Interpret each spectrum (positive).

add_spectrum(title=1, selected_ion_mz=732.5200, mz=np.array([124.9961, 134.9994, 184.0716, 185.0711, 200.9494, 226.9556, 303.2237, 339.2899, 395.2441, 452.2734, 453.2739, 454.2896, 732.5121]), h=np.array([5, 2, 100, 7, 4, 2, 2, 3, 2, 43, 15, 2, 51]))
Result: Ion formula probably C39H75NO9P+. A better scan would help confirm this. Confidence 0.63. Eluted at 8.5 min.

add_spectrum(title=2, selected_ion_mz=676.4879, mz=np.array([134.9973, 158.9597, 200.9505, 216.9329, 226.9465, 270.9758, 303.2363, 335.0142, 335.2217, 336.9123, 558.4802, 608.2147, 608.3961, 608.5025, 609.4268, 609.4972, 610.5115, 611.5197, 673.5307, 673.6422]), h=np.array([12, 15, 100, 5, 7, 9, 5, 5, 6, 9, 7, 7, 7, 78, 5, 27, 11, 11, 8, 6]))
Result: Ion formula probably C36H71NO8P+. Another ion of the same compound would help confirm this. Eluted at 9.1 min.

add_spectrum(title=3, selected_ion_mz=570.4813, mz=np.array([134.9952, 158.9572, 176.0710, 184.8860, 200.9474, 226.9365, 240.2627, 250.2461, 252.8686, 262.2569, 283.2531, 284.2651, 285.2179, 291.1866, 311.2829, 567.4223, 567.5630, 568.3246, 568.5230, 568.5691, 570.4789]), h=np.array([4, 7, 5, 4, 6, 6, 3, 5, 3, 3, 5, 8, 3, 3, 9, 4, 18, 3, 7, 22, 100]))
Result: Ion formula probably C35H65NNaO3+. Another ion of the same compound would help confirm this. Eluted at 8.9 min.

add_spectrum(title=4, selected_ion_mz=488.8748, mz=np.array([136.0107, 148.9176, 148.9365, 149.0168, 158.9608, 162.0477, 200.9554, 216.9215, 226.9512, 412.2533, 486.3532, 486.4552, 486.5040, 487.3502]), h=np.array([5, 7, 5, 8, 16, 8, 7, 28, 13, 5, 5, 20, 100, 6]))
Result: Reads as inorganic or metal-containing ion. A better scan would help confirm this. Confidence 0.63. Eluted at 10.2 min.

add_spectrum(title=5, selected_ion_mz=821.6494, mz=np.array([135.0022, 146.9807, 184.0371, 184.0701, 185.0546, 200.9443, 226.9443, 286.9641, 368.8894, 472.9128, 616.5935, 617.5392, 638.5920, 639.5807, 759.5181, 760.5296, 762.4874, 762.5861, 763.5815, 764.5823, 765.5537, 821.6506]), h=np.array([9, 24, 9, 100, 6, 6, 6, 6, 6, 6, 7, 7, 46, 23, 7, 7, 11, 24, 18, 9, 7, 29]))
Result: Ion formula probably C48H90N2O6P+. Confidence 0.56. Eluted at 8.4 min.

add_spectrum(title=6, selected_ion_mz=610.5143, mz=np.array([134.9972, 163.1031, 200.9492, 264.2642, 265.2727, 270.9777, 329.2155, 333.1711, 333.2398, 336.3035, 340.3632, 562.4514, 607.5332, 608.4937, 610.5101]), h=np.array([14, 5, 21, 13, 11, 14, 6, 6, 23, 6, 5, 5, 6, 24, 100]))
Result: Ion formula probably C38H69NNaO3+. Another ion of the same compound would help confirm this. Eluted at 9.2 min.

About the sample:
Source given for the study: animalia
Mass spectrometer: maXis
Preparation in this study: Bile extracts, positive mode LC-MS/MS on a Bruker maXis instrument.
Method: positive mode LC-MS/MS, maXis
Material: bile
Data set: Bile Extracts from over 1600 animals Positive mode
